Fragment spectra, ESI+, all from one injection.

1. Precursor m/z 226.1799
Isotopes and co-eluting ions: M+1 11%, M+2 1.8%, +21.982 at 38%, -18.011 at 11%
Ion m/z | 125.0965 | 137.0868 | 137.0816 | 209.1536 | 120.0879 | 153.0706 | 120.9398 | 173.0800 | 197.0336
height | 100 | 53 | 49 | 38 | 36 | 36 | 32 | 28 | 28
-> Ion formula probably C13H24NO2+. Some main peaks are unassigned, so the spectrum may be mixed. Retention time: 25.1 min. Energy setting: 15.

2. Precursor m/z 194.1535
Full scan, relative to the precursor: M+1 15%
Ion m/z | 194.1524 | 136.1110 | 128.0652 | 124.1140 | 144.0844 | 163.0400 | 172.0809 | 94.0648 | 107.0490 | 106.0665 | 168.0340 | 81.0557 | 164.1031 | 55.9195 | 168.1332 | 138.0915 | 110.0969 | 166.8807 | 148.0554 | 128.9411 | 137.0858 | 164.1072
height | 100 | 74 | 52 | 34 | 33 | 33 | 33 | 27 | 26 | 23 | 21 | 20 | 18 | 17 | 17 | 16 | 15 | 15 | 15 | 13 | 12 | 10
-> Mass differences fit C4H8 to 138.0915. Low-mass fragments fit 110.0969 C7H12N+. Retention time: 26.3 min. Energy setting: 15.

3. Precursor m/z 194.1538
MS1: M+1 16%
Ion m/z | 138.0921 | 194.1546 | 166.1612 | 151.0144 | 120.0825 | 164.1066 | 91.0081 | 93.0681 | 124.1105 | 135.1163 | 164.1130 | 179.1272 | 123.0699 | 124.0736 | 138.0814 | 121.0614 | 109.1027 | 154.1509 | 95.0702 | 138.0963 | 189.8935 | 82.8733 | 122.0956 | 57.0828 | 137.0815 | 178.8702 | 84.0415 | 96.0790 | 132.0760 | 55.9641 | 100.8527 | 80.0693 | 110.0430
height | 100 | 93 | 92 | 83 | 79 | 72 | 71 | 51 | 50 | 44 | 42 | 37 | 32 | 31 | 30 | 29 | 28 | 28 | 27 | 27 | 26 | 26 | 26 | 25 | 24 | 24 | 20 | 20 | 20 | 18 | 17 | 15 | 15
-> Ion formula probably C12H20NO+. Some main peaks are unassigned, so the spectrum may be mixed. Retention time: 26.5 min. Energy setting: 15.

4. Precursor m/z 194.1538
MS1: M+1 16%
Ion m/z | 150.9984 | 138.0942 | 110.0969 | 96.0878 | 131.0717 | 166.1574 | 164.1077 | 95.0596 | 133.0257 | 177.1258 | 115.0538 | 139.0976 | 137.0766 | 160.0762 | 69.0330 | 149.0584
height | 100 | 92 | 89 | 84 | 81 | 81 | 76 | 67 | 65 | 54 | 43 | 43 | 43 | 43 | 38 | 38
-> Ion formula probably C12H20NO+. This scan alone may not settle the call. Some main peaks are unassigned, so the spectrum may be mixed. Retention time: 26.5 min. Energy setting: 15.

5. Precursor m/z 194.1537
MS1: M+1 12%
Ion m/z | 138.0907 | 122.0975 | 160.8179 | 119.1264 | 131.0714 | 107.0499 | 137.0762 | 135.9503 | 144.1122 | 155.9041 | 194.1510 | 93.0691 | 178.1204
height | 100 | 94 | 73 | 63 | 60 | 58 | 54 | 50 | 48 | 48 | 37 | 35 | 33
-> Ion formula probably C12H20NO+. This scan alone may not settle the call. Some main peaks are unassigned, so the spectrum may be mixed. Retention time: 26.6 min. Energy setting: 15.

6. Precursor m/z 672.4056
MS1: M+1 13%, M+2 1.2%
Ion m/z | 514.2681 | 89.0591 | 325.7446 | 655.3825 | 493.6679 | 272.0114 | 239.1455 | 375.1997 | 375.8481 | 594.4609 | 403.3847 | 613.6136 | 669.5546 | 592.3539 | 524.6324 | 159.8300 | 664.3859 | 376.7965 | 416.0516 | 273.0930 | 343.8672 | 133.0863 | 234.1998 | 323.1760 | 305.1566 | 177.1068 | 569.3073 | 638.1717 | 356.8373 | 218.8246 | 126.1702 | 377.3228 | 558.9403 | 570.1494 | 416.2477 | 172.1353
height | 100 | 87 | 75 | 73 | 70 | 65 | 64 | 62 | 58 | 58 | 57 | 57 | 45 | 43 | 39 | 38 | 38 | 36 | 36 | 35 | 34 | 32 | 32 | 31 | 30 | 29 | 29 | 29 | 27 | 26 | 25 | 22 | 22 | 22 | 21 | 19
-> Reads as multiply charged ion. Another ion of the same compound would help confirm this. (p = 0.90). Retention time: 26.9 min. Energy setting: 15.

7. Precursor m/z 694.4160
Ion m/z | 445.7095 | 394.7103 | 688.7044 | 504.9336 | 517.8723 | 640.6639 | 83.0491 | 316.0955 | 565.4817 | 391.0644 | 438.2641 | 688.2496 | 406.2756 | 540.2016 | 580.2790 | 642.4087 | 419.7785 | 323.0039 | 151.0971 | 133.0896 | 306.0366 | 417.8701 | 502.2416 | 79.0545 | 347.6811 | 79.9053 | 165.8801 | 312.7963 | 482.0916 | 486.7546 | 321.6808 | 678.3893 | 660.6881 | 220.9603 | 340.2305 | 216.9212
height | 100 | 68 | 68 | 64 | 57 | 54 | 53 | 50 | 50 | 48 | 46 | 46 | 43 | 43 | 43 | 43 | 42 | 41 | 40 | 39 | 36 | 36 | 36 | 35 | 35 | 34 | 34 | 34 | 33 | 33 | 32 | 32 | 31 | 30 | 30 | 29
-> Reads as multiply charged ion. Another ion of the same compound would help confirm this. (p = 0.90) The spectrum may be mixed. Retention time: 27.1 min. Energy setting: 15.

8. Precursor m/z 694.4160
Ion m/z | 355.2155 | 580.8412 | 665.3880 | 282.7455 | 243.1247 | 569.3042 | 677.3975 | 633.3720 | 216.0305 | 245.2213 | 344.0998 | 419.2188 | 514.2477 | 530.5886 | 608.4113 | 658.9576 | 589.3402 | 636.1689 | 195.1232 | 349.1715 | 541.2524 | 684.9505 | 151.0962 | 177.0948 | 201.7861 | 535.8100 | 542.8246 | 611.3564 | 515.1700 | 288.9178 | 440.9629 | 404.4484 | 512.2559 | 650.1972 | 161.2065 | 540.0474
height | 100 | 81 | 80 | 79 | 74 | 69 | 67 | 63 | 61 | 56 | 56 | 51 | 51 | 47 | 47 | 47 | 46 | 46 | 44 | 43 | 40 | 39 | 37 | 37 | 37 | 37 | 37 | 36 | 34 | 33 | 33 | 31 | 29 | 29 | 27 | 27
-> Reads as multiply charged ion. Another ion of the same compound would help confirm this. (p = 0.90) The spectrum may be mixed. Retention time: 27.1 min. Energy setting: 15.

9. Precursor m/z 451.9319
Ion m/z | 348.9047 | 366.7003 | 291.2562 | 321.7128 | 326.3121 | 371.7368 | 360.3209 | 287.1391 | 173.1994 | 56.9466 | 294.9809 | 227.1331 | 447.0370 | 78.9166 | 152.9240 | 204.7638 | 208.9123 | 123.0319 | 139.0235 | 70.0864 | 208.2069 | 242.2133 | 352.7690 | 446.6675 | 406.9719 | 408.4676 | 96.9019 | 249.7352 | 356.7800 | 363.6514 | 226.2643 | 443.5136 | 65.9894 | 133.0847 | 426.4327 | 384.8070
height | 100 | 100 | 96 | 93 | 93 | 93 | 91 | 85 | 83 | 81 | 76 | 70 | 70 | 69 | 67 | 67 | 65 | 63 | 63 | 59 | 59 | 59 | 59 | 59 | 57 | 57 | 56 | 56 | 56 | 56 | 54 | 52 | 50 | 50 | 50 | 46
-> Reads as multiply charged ion. Another ion of the same compound would help confirm this. (p = 0.90) The spectrum may be mixed. Retention time: 27.1 min. Energy setting: 15.

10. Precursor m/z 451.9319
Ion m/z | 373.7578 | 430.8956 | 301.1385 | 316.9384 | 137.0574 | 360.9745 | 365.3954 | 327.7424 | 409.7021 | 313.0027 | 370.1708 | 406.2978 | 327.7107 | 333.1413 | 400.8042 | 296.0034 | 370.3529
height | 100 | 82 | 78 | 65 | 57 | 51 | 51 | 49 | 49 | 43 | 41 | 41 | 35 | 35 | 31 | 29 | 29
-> Reads as multiply charged ion. Another ion of the same compound would help confirm this. (p = 0.90) The spectrum may be mixed. Retention time: 27.1 min. Energy setting: 15.

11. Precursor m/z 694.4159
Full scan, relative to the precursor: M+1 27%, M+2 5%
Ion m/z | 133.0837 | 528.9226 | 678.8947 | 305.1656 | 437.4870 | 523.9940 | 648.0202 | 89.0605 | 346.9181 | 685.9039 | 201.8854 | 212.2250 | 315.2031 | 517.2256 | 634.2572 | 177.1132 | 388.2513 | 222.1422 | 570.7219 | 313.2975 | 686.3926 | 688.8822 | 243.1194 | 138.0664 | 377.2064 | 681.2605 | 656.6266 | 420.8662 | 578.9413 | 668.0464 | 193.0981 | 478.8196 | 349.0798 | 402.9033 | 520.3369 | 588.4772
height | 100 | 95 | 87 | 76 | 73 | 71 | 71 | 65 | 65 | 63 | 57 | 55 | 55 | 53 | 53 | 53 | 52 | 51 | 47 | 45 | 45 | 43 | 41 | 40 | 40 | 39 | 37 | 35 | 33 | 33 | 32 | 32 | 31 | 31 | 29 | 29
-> Reads as multiply charged ion. Another ion of the same compound would help confirm this. (p = 0.90). Retention time: 27.2 min. Energy setting: 15.

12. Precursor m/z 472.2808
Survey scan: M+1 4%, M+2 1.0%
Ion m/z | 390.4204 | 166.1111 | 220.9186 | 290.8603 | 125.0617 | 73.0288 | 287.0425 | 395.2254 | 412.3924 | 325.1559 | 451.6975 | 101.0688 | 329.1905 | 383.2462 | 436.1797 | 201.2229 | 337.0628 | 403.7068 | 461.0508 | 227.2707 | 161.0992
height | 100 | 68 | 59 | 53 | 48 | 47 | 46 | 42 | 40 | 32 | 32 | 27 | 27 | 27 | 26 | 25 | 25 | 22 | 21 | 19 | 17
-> Low-mass fragments fit 101.0688 C4H9N2O+, 73.0288 C3H5O2+. Retention time: 27.4 min. Energy setting: 15.

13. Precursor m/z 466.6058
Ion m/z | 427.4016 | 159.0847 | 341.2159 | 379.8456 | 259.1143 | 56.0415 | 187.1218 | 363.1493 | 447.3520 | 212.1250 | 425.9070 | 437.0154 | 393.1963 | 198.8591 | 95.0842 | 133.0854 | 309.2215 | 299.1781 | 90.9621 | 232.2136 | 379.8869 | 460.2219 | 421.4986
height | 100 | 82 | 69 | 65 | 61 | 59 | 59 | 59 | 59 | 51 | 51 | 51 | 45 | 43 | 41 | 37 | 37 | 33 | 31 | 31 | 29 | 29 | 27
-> Reads as multiply charged ion. Another ion of the same compound would help confirm this. (p = 0.90) The spectrum may be mixed. Retention time: 27.5 min. Energy setting: 15.

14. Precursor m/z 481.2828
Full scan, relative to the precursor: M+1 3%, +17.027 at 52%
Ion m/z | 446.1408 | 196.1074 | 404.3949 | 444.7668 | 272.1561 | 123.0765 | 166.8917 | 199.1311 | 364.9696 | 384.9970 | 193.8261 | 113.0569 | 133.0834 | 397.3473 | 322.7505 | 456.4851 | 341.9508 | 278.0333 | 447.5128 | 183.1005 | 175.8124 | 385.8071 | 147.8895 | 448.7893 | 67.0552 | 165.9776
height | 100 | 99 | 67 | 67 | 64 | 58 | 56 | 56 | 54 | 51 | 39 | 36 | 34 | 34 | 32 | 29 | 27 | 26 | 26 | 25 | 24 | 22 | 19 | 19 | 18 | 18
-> Reads as multiply charged ion. Another ion of the same compound would help confirm this. (p = 0.90). Retention time: 27.8 min. Energy setting: 15.

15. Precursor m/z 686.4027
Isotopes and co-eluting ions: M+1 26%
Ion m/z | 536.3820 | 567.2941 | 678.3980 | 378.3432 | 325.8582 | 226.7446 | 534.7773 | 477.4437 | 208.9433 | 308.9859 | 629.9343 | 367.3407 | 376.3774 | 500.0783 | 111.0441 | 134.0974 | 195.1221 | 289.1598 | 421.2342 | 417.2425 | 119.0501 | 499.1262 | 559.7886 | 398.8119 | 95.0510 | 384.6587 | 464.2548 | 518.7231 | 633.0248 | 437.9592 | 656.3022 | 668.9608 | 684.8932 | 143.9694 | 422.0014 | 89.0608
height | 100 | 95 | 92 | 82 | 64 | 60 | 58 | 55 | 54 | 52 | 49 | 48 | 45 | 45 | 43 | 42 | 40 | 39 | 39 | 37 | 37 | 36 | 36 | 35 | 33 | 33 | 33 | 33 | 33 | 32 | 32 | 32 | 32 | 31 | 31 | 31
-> Reads as multiply charged ion. Another ion of the same compound would help confirm this. (p = 0.90). Retention time: 27.8 min. Energy setting: 15.

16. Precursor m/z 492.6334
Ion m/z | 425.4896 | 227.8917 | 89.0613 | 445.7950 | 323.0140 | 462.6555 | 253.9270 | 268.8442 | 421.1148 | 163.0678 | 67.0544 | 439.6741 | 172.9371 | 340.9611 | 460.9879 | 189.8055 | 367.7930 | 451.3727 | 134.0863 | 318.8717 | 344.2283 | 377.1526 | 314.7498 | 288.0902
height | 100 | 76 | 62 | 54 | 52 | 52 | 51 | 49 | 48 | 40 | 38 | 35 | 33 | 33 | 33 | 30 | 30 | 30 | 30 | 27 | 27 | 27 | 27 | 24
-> Reads as multiply charged ion. Another ion of the same compound would help confirm this. (p = 0.90) The spectrum may be mixed. Retention time: 27.8 min. Energy setting: 15.

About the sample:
Instrument: Waters SYNAPT G2-S
